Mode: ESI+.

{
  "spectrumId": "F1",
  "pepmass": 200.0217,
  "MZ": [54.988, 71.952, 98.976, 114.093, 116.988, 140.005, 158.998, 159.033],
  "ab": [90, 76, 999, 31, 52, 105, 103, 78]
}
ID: Reads as calcium adduct ion (CaC6H10NO4+). RT 5.1 min.

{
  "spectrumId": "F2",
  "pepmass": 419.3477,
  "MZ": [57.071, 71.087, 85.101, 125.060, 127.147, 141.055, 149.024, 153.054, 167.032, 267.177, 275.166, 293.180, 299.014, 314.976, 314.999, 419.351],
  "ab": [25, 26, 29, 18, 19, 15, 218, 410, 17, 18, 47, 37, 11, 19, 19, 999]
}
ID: Low-mass fragments fit 85.101 C6H13+, 71.087 C5H11+. RT 5.3 min.

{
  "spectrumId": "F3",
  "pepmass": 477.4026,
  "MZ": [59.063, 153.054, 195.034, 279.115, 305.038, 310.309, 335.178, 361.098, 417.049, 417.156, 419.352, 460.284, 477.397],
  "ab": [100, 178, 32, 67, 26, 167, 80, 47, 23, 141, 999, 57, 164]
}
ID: Ranked ion formulas (unconfirmed): C29H53N2O3+ 0.08. RT 5.3 min.

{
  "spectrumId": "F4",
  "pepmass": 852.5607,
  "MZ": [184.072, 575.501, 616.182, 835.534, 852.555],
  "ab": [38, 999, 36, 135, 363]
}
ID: Ion formula probably C43H83NO13P+. This scan alone may not settle the call. RT 5.3 min.

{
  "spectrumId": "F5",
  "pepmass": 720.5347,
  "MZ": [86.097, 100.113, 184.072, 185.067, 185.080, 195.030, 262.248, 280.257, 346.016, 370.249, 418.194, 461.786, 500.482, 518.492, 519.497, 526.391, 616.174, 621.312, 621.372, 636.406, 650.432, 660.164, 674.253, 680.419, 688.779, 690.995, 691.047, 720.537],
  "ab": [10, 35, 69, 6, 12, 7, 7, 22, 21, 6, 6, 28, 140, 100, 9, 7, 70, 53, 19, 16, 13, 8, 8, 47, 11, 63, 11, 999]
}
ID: Low-mass fragments fit 100.113 C6H14N+, 86.097 C5H12N+. RT 5.4 min.

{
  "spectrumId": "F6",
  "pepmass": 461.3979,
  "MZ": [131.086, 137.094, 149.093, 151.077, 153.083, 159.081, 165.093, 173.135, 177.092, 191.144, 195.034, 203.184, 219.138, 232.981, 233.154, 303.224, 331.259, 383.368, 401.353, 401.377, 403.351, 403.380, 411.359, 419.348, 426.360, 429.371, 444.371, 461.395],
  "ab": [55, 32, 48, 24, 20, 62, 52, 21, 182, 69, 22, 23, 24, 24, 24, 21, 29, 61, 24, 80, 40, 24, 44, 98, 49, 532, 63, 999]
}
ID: Neutral losses: NH3 to 444.371, C2H4O2 to 401.377. Low-mass fragments fit 131.086 C10H11+. RT 5.5 min.

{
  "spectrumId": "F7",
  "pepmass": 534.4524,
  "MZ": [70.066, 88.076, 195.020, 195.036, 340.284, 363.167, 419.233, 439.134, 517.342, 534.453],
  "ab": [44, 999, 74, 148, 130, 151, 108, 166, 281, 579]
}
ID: Ion formula probably C33H60NO4+. RT 5.6 min.
Peak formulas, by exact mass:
  70.066 = C4H8N+
  88.076 = C4H10NO+
  340.284 = C20H38NO3+
  534.453 = C33H60NO4+ precursor

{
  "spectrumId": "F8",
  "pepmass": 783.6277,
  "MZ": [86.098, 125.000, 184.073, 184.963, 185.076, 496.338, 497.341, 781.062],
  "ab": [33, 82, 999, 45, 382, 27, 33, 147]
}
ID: A weak lead: SM 40:4;O2, C45H85N2O6P, [M+H]+. What was isolated is the M+2 isotope of that ion. RT 6.3 min.

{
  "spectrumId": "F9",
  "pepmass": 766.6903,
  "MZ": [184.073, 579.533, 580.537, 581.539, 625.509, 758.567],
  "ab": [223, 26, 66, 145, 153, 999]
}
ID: Ion formula probably C47H92NO6+. Much of the strong signal is not assigned to this ion. RT 6.4 min.

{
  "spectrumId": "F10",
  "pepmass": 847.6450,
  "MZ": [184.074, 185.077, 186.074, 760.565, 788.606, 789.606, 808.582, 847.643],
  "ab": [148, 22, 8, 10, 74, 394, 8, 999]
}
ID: Ion formula probably C50H89NO7P+. What was isolated is the M+1 isotope of that ion. RT 7.1 min.

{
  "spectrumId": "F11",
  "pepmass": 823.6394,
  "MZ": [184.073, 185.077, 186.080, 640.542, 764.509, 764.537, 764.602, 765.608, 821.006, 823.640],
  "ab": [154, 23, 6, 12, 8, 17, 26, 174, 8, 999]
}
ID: A weak lead: PC O-40:5, C48H88NO7P, [M+H]+. What was isolated is the M+1 isotope of that ion. RT 7.2 min.

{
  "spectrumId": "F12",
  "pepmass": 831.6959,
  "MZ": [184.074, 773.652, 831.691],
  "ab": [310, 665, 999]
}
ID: Ion formula probably C47H96N2O7P+. This ion alone may not settle the call. RT 7.5 min.
Peak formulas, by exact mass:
  184.074 = C5H15NO4P+
  773.652 = C44H90N2O6P+ loss of C3H6O
  831.691 = C47H96N2O7P+ precursor

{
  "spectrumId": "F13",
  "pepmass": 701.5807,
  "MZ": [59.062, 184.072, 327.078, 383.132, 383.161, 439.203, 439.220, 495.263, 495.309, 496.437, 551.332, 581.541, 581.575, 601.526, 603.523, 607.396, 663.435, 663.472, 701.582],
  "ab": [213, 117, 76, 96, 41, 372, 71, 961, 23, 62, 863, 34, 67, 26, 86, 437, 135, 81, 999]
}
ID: Composition C43H77N2O5+; not identified further. This ion alone may not settle the call. RT 7.7 min.

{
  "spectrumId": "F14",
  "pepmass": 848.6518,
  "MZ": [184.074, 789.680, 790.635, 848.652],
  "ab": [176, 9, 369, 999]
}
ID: Ion formula probably C50H91NO7P+. This scan alone may not settle the call. RT 7.8 min.

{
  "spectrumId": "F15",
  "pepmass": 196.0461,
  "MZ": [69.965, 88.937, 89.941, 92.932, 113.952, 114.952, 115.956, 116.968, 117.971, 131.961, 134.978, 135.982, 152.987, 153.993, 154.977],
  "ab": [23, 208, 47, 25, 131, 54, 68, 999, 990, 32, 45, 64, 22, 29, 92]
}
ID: Reads as inorganic or metal-containing ion. RT 7.9 min.

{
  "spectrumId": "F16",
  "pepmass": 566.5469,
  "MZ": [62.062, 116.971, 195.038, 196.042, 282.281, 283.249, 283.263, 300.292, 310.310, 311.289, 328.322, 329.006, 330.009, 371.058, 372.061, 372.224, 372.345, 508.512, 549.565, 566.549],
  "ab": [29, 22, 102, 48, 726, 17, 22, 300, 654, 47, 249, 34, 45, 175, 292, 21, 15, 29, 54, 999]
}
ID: Ranked ion formulas (unconfirmed): C36H72NO3+ 0.43. RT 8.1 min.

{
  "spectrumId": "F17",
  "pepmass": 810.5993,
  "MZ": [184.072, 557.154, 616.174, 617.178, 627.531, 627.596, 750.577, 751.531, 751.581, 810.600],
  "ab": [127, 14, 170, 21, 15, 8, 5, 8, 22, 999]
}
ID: Composition C46H85NO8P+; not identified further. RT 8.7 min.

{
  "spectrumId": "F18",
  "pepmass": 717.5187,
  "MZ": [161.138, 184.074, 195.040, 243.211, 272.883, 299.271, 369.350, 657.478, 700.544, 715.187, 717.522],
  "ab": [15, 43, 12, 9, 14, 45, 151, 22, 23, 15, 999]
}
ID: Ion formula probably C45H74KO4+. This ion alone may not settle the call. RT 8.9 min.

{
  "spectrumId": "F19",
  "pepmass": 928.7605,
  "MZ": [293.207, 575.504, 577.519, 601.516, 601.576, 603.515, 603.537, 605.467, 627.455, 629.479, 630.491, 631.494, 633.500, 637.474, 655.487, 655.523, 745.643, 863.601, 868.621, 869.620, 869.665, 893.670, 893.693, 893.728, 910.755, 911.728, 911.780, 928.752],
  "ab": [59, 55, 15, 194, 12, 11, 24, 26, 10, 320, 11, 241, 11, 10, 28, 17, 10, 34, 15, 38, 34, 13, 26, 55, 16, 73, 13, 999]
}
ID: Neutral losses: H2O + NH3 to 893.728. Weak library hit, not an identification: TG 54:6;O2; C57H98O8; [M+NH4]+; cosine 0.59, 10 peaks. RT 8.9 min.

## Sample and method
Species: Homo sapiens
Clinical group: treatment-resistant depression
Treatment: electroconvulsive therapy
Material: blood plasma
Time: baseline before first ECT
Method: QTOF positive mode
Data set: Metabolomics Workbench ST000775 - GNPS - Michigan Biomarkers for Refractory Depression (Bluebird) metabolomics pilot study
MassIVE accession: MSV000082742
